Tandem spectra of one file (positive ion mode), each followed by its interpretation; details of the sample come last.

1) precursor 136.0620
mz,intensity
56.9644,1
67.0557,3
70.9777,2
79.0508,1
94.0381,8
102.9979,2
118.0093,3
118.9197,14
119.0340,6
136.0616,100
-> Best ion formula, uncertain: C5H6N5+. It comes off at 200 s.

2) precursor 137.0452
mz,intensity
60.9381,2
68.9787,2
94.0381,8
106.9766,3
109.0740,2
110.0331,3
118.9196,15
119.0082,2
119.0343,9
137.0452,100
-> Best ion formula, uncertain: C5H5N4O+. The call may need more than this one scan. It comes off at 210 s.

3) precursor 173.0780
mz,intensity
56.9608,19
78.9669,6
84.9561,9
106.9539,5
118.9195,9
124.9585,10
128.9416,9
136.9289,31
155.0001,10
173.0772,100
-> Reads as inorganic or metal-containing ion. This scan alone may not settle the call. (p = 0.77). It comes off at 216 s.

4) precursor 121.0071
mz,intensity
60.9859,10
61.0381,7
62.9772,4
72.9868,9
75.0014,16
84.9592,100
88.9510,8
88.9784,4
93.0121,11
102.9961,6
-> Reads as inorganic or metal-containing ion. (p = 0.80). It comes off at 204 s.

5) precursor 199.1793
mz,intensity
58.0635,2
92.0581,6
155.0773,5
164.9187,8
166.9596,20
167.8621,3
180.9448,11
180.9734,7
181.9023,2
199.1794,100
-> Composition C11H23N2O+; not identified further. This scan alone may not settle the call. It comes off at 200 s.

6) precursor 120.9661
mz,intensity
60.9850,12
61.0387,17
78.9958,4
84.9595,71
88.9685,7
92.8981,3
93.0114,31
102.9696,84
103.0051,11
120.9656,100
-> Reads as inorganic or metal-containing ion. (p = 0.80). It comes off at 209 s.

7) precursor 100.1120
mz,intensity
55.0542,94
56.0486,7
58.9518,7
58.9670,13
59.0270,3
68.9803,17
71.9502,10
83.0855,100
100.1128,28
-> Composition C6H14N+; not identified further. Likely class: Organonitrogen compounds. This scan alone may not settle the call. (p = 0.97). It comes off at 209 s.
Peak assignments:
  m/z 55.0542 C4H7+
  m/z 56.0486 C3H6N+
  m/z 83.0855 C6H11+
  m/z 100.1128 C6H14N+ precursor

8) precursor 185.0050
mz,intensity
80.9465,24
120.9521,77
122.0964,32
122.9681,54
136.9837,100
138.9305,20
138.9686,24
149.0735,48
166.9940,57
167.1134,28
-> Reads as inorganic or metal-containing ion. This scan alone may not settle the call. (p = 0.78). It comes off at 203 s.

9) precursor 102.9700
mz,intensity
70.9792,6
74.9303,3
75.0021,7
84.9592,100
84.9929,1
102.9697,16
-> Reads as inorganic or metal-containing ion. (p = 0.80). It comes off at 217 s.

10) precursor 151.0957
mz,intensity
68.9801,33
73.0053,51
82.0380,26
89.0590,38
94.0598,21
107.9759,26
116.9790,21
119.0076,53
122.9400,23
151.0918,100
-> Formula: undetermined. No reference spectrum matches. It comes off at 218 s.

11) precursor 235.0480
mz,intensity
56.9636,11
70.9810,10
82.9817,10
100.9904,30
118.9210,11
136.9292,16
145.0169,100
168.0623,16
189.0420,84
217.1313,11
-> Probably not a sample metabolite as such: calcium adduct ion, CaC7H15O6+. (p = 0.58). It comes off at 217 s.

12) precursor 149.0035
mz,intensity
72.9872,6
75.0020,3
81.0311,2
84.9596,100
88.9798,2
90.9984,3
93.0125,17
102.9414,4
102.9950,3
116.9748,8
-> Reads as inorganic or metal-containing ion. (p = 0.80). It comes off at 204 s.

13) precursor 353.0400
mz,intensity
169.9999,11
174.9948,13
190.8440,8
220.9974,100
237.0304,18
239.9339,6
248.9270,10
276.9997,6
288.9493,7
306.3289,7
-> Losses from the precursor: C5H8O4 to 220.9974. Ranked ion formulas (unconfirmed): C9H15N4O7P2+ (score 0.10, explains 66%). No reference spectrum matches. It comes off at 213 s.

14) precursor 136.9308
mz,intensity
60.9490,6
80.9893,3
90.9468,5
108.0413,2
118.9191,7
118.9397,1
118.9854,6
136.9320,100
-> Reads as inorganic or metal-containing ion. This scan alone may not settle the call. (p = 0.61). It comes off at 217 s.

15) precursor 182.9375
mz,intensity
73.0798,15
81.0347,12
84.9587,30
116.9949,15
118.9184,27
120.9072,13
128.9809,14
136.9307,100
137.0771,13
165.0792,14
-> Reads as inorganic or metal-containing ion. This scan alone may not settle the call. (p = 0.64). It comes off at 208 s.

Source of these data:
Organism: Mus musculus
Instrument: 6545 Q-TOF LC/MS
Study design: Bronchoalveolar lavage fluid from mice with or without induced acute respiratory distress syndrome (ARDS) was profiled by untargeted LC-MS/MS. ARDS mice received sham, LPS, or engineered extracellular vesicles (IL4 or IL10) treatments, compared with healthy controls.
Preparation in this study: BALF extracted with chloroform-methanol-water (1:3:1); Agilent 6545 Q-TOF, Poroshell 120 SB-C18 reversed-phase column, positive ESI mode, MS1 threshold 1E4, MS2 1E3.
Extract: chloroform-methanol-water (1:3:1)
Treatment: ARDS, engineered EVs (IL10)
Material: bronchoalveolar lavage fluid
Latitude and longitude as deposited: 40.00 N, 83.02 W
Health: ARDS
Study: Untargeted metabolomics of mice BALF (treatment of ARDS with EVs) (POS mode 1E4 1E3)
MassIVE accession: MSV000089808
